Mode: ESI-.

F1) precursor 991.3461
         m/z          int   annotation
     85.0292            3
    124.0767           13
    133.0295            2
    135.0452           28    C8H7O2-
    161.0243          100    C9H5O3-
    161.0460            6    C6H9O5-
    168.0665           11
    179.0349           77    C9H7O4-
    179.0564            2
    193.0499            2
    215.0820            3
    239.1190           10
    244.0968            5
    336.2067            2
    341.0876           57  C15H17O9-
    362.1874           42
    380.1979           18
    406.1769            9
    653.2841            5 C32H45O14-
    654.2841            7
    655.2806            2
    961.3446            5
    991.3486           94 C47H59O23- (precursor)
Ion formula probably C47H59O23-. Energy setting: 27.5.

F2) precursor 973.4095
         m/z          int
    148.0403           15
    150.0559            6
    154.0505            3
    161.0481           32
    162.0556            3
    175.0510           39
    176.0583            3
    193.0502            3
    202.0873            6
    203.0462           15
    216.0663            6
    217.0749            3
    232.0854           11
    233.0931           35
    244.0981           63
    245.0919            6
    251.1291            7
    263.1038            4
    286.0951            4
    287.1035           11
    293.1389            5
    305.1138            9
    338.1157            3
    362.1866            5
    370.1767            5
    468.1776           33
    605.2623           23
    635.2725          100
Low-mass fragments fit 150.0559 C8H8NO2-, 148.0403 C8H6NO2-. Formula: undetermined. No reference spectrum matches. Energy setting: 27.5.

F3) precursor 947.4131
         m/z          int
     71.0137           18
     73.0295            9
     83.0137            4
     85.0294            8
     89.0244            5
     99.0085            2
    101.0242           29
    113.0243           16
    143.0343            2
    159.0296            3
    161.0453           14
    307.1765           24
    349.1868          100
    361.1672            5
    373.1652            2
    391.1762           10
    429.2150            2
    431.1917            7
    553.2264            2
Low-mass fragments fit 113.0243 C5H5O3-, 101.0242 C4H5O3-, 89.0244 C3H5O3-, 85.0294 C4H5O2-, 73.0295 C3H5O2-, 71.0137 C3H3O2-. Often a marker: 113.0243 (hexuronic acid or hexose fragment); isomers are possible. Formula: undetermined. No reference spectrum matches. Energy setting: 27.5.

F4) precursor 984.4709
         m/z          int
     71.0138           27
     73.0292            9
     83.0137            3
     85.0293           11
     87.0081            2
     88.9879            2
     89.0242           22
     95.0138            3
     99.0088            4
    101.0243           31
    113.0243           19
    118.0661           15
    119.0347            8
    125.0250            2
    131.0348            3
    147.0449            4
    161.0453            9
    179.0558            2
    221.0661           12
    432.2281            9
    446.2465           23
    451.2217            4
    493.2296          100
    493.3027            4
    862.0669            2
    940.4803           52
Precursor loses CO2 to 940.4803. Low-mass fragments fit 118.0661 C8H8N-, 113.0243 C5H5O3-, 101.0243 C4H5O3-, 89.0242 C3H5O3-, 85.0293 C4H5O2-, 73.0292 C3H5O2-, 71.0138 C3H3O2-. Often a marker: 113.0243 (hexuronic acid or hexose fragment), 89.0242 (lactate); isomers are possible. Formula: undetermined. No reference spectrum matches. Energy setting: 27.5.

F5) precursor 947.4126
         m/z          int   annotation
     71.0137           13    C3H3O2-
     73.0294           17    C3H5O2-
     83.0138            4
     85.0294            5    C4H5O2-
     89.0243           11    C3H5O3-
    101.0243           23    C4H5O3-
    113.0242           13    C5H5O3-
    119.0349            6    C4H7O4-
    152.0842            5
    161.0457            5    C6H9O5-
    225.1493            5  C13H21O3-
    369.1918            6  C19H29O7-
    387.2026           12  C19H31O8-
    429.2129          100  C21H33O9-
Ion formula probably C44H67O22-. Energy setting: 27.5.

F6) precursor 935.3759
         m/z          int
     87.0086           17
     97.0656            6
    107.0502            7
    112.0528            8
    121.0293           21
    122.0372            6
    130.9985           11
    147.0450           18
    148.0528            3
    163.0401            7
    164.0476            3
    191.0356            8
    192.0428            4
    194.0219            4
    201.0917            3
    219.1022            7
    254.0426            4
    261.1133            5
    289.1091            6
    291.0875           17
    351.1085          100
Low-mass fragments fit 121.0293 C7H5O2-, 107.0502 C7H7O-, 87.0086 C3H3O3-. Formula: undetermined. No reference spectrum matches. Energy setting: 27.5.

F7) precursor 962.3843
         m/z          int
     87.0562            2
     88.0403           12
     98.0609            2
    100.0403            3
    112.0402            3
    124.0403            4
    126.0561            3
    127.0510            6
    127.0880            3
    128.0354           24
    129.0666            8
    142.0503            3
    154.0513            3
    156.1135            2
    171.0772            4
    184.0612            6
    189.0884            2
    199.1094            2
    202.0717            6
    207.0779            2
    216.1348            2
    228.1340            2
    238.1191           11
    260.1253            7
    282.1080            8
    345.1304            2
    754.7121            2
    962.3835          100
Low-mass fragments fit 154.0513 C7H8NO3-, 128.0354 C5H6NO3-, 127.0880 C6H11N2O-, 127.0510 C5H7N2O2-, 126.0561 C6H8NO2-, 124.0403 C6H6NO2-, 112.0402 C5H6NO2-, 100.0403 C4H6NO2-, 98.0609 C5H8NO-, 88.0403 C3H6NO2-, 87.0562 C3H7N2O-. Formula: undetermined. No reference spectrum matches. Energy setting: 27.5.

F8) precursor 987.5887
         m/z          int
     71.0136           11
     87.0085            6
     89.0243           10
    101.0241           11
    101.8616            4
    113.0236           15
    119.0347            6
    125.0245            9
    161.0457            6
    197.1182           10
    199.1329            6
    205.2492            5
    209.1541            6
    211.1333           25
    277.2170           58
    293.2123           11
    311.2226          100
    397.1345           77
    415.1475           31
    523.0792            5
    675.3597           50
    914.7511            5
Low-mass fragments fit 161.0457 C6H9O5-, 125.0245 C6H5O3-, 101.0241 C4H5O3-, 89.0243 C3H5O3-, 87.0085 C3H3O3-, 71.0136 C3H3O2-. Formula: undetermined. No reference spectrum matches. Energy setting: 27.5.

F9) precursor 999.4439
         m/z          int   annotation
     71.0135            2    C3H3O2-
     89.0242            4    C3H5O3-
    101.0242            4    C4H5O3-
    109.0108            2
    113.0242            2    C5H5O3-
    119.0348            2    C4H7O4-
    159.0648            2
    161.0445            3
    175.8628            2
    326.8097            2
    488.0397            2
    496.4291            2 C34H56O2-•
    513.2064            2
    626.5931            2
    643.8715            2
    824.0618            2
    999.4456          100 C48H71O22- (precursor)
Ion formula probably C48H71O22-. Energy setting: 27.5.

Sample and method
Species named by the depositors: Selaginella moellendorffii
Instrument: Q Exactive
Data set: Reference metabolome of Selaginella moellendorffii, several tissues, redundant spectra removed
